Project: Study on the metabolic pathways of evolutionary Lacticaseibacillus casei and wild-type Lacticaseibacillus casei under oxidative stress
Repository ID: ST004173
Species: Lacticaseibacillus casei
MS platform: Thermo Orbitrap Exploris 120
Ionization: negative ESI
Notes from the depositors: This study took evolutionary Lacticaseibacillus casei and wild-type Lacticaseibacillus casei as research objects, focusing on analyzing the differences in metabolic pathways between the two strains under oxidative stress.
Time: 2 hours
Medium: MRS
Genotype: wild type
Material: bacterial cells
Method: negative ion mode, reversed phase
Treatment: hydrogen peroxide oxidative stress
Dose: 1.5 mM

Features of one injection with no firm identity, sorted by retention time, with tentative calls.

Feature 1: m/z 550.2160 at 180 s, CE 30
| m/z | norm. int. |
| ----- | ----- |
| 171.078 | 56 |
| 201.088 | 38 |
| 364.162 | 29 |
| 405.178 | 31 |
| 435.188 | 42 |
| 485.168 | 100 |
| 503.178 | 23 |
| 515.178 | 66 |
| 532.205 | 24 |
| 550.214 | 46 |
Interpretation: Tentatively CC(NC(=O)C(N)CC(=O)O)C(=O)NC(Cc1ccc(O)cc1)C(=O)N1CCCC1C(=O)NC(CO)C(=O)O or a related isomer (C24H33N5O10, [M-H]-). Likely class: Polypeptides.
Structure candidates for C24H33N5O10 [M-H]-, most likely first: CC(NC(=O)C(N)CC(=O)O)C(=O)NC(Cc1ccc(O)cc1)C(=O)N1CCCC1C(=O)NC(CO)C(=O)O, p=0.36; something else, p=0.64
Peak formulas, by exact mass: m/z 550.214 precursor; m/z 532.205 C24H30N5O9- (loss of H2O); m/z 515.178 C24H27N4O9- (loss of H2O + NH3); m/z 503.178 C23H27N4O9- (loss of CH5NO); m/z 485.168 C23H25N4O8- (loss of CH7NO2); m/z 435.188 C20H27N4O7- (loss of C4H5NO3); m/z 405.178 C19H25N4O6- (loss of C5H7NO4); m/z 201.088 C8H13N2O4-; m/z 171.078 C7H11N2O3-

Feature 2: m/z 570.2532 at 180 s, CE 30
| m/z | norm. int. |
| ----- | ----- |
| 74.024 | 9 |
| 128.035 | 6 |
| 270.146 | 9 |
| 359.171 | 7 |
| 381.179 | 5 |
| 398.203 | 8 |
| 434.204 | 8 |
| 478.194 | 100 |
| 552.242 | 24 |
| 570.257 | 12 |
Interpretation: Best ion formula, uncertain: C23H36N7O10-. Another ion of the same compound would help confirm this.
Peak formulas, by exact mass: m/z 570.257 precursor; m/z 552.242 C23H34N7O9- (loss of H2O); m/z 478.194 C21H28N5O8- (loss of C2H8N2O2); m/z 398.203 C16H32NO10- (loss of C7H4N6); m/z 381.179 C17H25N4O6- (loss of C6H11N3O4); m/z 270.146 C12H20N3O4-; m/z 128.035 C5H6NO3-; m/z 74.024 C2H4NO2-

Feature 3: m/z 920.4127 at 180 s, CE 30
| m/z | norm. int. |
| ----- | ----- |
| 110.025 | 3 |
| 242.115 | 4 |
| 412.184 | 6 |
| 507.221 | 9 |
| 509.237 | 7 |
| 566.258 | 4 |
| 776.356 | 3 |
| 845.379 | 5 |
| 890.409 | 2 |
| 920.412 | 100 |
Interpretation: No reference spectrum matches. No formula scored well. Mass differences fit C2H5NO2 to 845.379. Fragments with one fitting formula: 110.025 C5H4NO2-.

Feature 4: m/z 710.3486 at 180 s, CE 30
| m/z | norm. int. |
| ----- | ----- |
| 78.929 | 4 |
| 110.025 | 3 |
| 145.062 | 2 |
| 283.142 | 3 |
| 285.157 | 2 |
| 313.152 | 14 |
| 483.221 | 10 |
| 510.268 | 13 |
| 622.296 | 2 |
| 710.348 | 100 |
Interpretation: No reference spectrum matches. Candidate ion formulas, none certain: C36H46F2N7O6- (87% of fragment height); C39H45FN7O5- (90% of fragment height). If right, neutral C36H47F2N7O6, [M-H]-. Under C36H46F2N7O6-: assigned ions: 145.062 C5H9N2O3-, 110.025 C5H4NO2-.

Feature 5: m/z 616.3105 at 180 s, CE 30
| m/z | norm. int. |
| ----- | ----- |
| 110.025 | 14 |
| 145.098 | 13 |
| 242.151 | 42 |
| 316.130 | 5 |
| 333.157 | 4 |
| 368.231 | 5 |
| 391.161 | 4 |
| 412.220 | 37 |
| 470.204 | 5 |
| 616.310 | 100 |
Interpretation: Tentatively NCCCCC(NC(=O)C1CCCN1C(=O)CNC(=O)C1CC(O)CN1C(=O)C(Cc1ccccc1)NC(=O)CN)C(=O)O or a related isomer (C29H43N7O8, [M-H]-). Likely class: Carboxylic acids and derivatives.
Structure candidates for C29H43N7O8 [M-H]-, most likely first: NCCCCC(NC(=O)C1CCCN1C(=O)CNC(=O)C1CC(O)CN1C(=O)C(Cc1ccccc1)NC(=O)CN)C(=O)O, p=0.57; something else, p=0.43
Peak formulas, by exact mass: m/z 616.310 precursor; m/z 470.204 C23H28N5O6- (loss of C6H14N2O2); m/z 412.220 C18H30N5O6-; m/z 391.161 C18H23N4O6-; m/z 368.231 C17H30N5O4-; m/z 333.157 C16H21N4O4-; m/z 316.130 C16H18N3O4-; m/z 242.151 C11H20N3O3-; m/z 145.098 C6H13N2O2-; m/z 110.025 C5H4NO2-

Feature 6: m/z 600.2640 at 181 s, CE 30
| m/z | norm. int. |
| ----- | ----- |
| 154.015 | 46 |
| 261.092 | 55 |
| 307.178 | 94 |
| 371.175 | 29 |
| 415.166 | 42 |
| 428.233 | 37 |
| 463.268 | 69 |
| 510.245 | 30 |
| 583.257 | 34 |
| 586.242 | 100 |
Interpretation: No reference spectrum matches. No formula scored well. Fragments with one fitting formula: 154.015 C6H4NO4-.

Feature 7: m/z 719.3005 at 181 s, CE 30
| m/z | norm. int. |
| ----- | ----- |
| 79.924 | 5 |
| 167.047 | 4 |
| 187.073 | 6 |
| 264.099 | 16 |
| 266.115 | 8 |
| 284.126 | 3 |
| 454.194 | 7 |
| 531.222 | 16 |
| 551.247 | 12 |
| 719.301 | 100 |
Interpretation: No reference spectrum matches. No formula scored well.

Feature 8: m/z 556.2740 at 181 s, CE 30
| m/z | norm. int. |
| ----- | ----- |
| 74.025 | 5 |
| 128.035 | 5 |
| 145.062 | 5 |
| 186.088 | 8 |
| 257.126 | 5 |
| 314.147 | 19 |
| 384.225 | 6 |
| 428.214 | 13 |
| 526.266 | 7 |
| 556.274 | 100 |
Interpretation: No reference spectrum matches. No formula scored well. Fragments with one fitting formula: 145.062 C5H9N2O3-, 74.025 C2H4NO2-.

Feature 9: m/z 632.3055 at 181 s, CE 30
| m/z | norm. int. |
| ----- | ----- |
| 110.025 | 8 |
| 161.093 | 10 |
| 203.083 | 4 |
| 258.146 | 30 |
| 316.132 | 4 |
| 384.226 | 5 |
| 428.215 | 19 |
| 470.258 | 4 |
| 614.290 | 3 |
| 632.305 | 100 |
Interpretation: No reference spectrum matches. Candidate ion formulas, none certain: C29H42N7O9- (92% of fragment height). Fragments with one fitting formula: 161.093 C6H13N2O3-, 110.025 C5H4NO2-.

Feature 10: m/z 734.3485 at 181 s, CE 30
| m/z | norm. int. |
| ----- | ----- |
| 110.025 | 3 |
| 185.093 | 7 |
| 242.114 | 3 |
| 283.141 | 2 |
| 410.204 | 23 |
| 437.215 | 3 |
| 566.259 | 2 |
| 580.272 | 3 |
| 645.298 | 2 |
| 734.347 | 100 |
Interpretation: Best ion formula, uncertain: C32H48N9O11-.
Peak formulas, by exact mass: m/z 734.347 precursor; m/z 580.272 C25H38N7O9- (loss of C7H10N2O2); m/z 566.259 C24H36N7O9- (loss of C8H12N2O2); m/z 283.141 C12H19N4O4-; m/z 242.114 C10H16N3O4-; m/z 185.093 C8H13N2O3-; m/z 110.025 C5H4NO2-

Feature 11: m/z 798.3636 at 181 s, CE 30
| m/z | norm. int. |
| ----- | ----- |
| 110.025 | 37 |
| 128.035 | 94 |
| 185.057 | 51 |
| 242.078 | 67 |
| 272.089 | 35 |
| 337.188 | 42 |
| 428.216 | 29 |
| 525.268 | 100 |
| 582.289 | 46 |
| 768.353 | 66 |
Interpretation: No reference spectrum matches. No formula scored well. Mass differences fit CH2O to 768.353. Fragments with one fitting formula: 128.035 C5H6NO3-, 110.025 C5H4NO2-.

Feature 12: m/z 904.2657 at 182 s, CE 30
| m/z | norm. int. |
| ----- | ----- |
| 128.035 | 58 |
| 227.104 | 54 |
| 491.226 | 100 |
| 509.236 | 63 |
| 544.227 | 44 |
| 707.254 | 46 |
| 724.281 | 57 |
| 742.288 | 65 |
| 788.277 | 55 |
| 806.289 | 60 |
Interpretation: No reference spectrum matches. No formula scored well. Mass differences fit H3PO4 to 806.289. Fragments with one fitting formula: 128.035 C5H6NO3-.

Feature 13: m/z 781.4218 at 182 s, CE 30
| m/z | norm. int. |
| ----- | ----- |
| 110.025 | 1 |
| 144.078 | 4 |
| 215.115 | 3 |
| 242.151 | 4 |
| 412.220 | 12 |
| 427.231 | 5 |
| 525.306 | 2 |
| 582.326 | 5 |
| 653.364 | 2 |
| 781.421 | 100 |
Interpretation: C34H57N10O11-; most likely C34H58N10O11 as [M-H]-. No structure assigned.
Peak formulas, by exact mass: m/z 781.421 precursor; m/z 582.326 C26H44N7O8- (loss of C8H13N3O3); m/z 242.151 C11H20N3O3-; m/z 215.115 C8H15N4O3-; m/z 144.078 C5H10N3O2-; m/z 110.025 C5H4NO2-

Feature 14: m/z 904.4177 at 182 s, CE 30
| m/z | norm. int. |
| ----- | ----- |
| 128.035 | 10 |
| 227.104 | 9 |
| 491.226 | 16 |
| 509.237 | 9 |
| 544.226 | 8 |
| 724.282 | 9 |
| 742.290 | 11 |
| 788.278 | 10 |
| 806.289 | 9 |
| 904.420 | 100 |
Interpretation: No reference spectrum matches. No formula scored well. Fragments with one fitting formula: 128.035 C5H6NO3-. The spectrum may be mixed.

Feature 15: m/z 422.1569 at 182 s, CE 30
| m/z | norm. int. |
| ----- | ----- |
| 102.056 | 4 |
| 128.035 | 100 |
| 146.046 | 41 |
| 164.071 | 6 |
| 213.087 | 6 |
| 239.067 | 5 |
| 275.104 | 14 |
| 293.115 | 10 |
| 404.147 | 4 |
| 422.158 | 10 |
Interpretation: Tentatively Phe-Glu-Glu, NC(Cc1ccccc1)C(=O)NC(CCC(=O)O)C(=O)NC(CCC(=O)O)C(=O)O or a related isomer (C19H25N3O8, [M-H]-).
Structure candidates for C19H25N3O8 [M-H]-, most likely first: Phe-Glu-Glu, NC(Cc1ccccc1)C(=O)NC(CCC(=O)O)C(=O)NC(CCC(=O)O)C(=O)O, p=0.65; something else, p=0.35
Peak formulas, by exact mass: m/z 422.158 precursor; m/z 404.147 C19H22N3O7- (loss of H2O); m/z 293.115 C14H17N2O5- (loss of C5H7NO3); m/z 275.104 C14H15N2O4- (loss of C5H9NO4); m/z 239.067 C10H11N2O5- (loss of C9H13NO3); m/z 213.087 C9H13N2O4-; m/z 164.071 C9H10NO2-; m/z 146.046 C5H8NO4-; m/z 128.035 C5H6NO3-

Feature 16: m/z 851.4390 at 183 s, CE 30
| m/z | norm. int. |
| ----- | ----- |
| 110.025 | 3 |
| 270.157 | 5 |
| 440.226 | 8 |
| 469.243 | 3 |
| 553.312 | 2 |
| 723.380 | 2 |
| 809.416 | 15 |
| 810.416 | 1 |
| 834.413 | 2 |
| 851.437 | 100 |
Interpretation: Best ion formula, uncertain: C36H59N12O12-.
Peak formulas, by exact mass: m/z 851.437 precursor; m/z 834.413 C36H56N11O12- (loss of NH3); m/z 809.416 C35H57N10O12- (loss of CH2N2); m/z 270.157 C11H20N5O3-; m/z 110.025 C5H4NO2-

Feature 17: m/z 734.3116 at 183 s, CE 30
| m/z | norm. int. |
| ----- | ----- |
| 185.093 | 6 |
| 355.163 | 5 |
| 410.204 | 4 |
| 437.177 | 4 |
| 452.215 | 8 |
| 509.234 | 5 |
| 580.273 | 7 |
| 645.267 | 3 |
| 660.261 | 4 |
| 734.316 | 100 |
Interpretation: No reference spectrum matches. No formula scored well. Mass differences fit C12H20O10 to 410.204.

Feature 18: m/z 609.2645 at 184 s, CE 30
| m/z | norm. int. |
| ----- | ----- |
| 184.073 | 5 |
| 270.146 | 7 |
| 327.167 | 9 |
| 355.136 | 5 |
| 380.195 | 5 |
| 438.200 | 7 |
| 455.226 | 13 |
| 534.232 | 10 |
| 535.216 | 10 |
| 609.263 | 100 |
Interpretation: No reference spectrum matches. Candidate ion formulas, none certain: C24H41N4O14- (96% of fragment height). Mass differences fit C2H5NO2 to 534.232.

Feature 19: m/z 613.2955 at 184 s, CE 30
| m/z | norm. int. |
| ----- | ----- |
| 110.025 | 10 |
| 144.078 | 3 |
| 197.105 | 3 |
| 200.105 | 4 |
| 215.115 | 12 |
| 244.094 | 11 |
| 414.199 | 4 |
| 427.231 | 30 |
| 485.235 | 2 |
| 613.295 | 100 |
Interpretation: C25H41N8O10-; most likely C25H42N8O10 as [M-H]-. No structure assigned.
Peak formulas, by exact mass: m/z 613.295 precursor; m/z 485.235 C20H33N6O8- (loss of C5H8N2O2); m/z 427.231 C18H31N6O6- (loss of C7H10N2O4); m/z 414.199 C17H28N5O7- (loss of C8H13N3O3); m/z 244.094 C9H14N3O5-; m/z 215.115 C8H15N4O3-; m/z 200.105 C8H14N3O3-; m/z 197.105 C8H13N4O2-; m/z 144.078 C5H10N3O2-; m/z 110.025 C5H4NO2-

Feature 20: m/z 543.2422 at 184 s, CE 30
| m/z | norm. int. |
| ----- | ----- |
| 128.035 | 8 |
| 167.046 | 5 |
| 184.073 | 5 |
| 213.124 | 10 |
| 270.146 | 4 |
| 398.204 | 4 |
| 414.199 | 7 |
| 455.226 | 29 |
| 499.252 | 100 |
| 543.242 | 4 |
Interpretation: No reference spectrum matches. No formula scored well. Mass differences fit CO2 to 499.252. Fragments with one fitting formula: 128.035 C5H6NO3-. The spectrum may be mixed.

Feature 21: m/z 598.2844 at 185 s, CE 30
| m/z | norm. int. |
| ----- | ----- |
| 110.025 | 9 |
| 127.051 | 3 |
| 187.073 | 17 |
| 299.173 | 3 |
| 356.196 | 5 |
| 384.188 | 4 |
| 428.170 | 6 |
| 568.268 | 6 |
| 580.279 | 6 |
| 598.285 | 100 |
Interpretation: Best ion formula, uncertain: C25H40N7O10-. Another ion of the same compound would help confirm this.
Peak formulas, by exact mass: m/z 598.285 precursor; m/z 384.188 C15H30NO10-; m/z 299.173 C15H25NO5-•; m/z 187.073 C7H11N2O4-; m/z 127.051 C5H7N2O2-; m/z 110.025 C5H4NO2-

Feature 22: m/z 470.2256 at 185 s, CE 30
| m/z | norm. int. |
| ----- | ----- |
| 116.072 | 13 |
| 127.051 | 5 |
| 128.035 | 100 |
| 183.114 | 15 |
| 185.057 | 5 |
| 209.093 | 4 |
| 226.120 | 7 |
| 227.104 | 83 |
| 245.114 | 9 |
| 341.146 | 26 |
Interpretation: C20H32N5O8-; most likely C20H33N5O8 as [M-H]-. No structure assigned.
Peak formulas, by exact mass: m/z 341.146 C14H21N4O6- (loss of C6H11NO2); m/z 245.114 C10H17N2O5-; m/z 227.104 C10H15N2O4-; m/z 226.120 C10H16N3O3-; m/z 185.057 C7H9N2O4-; m/z 183.114 C9H15N2O2-; m/z 128.035 C5H6NO3-; m/z 127.051 C5H7N2O2-; m/z 116.072 C5H10NO2-

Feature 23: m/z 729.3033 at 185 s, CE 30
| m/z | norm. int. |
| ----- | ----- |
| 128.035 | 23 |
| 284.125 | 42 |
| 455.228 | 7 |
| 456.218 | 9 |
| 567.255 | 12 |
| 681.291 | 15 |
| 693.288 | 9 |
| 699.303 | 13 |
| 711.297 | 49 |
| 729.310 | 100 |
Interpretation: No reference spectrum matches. No formula scored well. Fragments with one fitting formula: 128.035 C5H6NO3-.

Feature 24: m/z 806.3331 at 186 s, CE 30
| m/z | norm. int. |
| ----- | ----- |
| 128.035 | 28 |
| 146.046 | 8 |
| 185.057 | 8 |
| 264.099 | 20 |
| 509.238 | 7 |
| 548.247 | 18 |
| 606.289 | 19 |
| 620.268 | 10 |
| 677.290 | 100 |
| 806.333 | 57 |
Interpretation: Best ion formula, uncertain: C34H48N9O14-.
Peak formulas, by exact mass: m/z 806.333 precursor; m/z 677.290 C29H41N8O11- (loss of C5H7NO3); m/z 264.099 C12H14N3O4-; m/z 185.057 C7H9N2O4-; m/z 146.046 C5H8NO4-; m/z 128.035 C5H6NO3-

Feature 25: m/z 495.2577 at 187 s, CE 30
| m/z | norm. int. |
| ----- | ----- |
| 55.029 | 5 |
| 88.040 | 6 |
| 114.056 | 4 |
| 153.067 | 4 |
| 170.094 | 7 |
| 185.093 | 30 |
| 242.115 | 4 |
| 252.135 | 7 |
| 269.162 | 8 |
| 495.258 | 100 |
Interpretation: [M-H]- of C22H36N6O7; probably CC(NC(=O)C1CCCN1C(=O)CNC(=O)C(NC(=O)C1CCCN1C(=O)CN)C(C)C)C(=O)O or a near isomer. Likely class: Polypeptides.
Structure candidates for C22H36N6O7 [M-H]-, most likely first: CC(NC(=O)C1CCCN1C(=O)CNC(=O)C(NC(=O)C1CCCN1C(=O)CN)C(C)C)C(=O)O, p=0.74; something else, p=0.26
Peak formulas, by exact mass: m/z 495.258 precursor; m/z 269.162 C12H21N4O3-; m/z 252.135 C12H18N3O3-; m/z 242.115 C10H16N3O4-; m/z 185.093 C8H13N2O3-; m/z 170.094 C7H12N3O2-; m/z 153.067 C7H9N2O2-; m/z 114.056 C5H8NO2-; m/z 88.040 C3H6NO2-; m/z 55.029 C2H3N2-

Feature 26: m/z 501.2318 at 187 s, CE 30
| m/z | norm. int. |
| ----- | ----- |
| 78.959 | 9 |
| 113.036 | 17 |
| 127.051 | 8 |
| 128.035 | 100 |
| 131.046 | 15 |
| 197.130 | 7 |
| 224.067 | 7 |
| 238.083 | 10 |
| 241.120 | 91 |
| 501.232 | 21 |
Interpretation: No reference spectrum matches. No formula scored well. Fragments with one fitting formula: 128.035 C5H6NO3-, 127.051 C5H7N2O2-, 113.036 C4H5N2O2-.

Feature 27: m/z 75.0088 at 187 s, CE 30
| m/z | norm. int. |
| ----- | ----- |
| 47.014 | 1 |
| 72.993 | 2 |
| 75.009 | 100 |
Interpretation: Ion formula C2H3O3-; adduct and structure open. May be an in-source fragment.

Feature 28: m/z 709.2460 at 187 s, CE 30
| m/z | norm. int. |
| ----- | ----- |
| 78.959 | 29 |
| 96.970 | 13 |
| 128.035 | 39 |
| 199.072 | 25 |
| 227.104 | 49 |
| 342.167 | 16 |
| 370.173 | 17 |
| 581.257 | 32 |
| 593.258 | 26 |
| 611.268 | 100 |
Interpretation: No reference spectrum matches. No formula scored well. Mass differences fit H3PO4 to 611.268. Fragments with one fitting formula: 128.035 C5H6NO3-.

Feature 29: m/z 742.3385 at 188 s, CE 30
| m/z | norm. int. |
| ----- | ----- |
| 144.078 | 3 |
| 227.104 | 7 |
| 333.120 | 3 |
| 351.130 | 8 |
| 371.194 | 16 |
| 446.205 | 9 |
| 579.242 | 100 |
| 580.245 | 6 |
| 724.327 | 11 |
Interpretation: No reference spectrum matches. Candidate ion formulas, none certain: C38H52N3O10S- (94% of fragment height). Mass differences fit H2O to 724.327.

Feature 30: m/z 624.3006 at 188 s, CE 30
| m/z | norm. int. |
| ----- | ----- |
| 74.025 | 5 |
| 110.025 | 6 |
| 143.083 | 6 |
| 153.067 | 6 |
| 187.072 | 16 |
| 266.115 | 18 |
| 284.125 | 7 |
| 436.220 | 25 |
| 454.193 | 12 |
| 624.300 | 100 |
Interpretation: C27H42N7O10-; most likely C27H43N7O10 as [M-H]-. No structure assigned.
Peak formulas, by exact mass: m/z 624.300 precursor; m/z 454.193 C19H28N5O8- (loss of C8H14N2O2); m/z 436.220 C20H30N5O6- (loss of C7H12N2O4); m/z 284.125 C12H18N3O5-; m/z 266.115 C12H16N3O4-; m/z 187.072 C7H11N2O4-; m/z 153.067 C7H9N2O2-; m/z 143.083 C6H11N2O2-; m/z 110.025 C5H4NO2-; m/z 74.025 C2H4NO2-
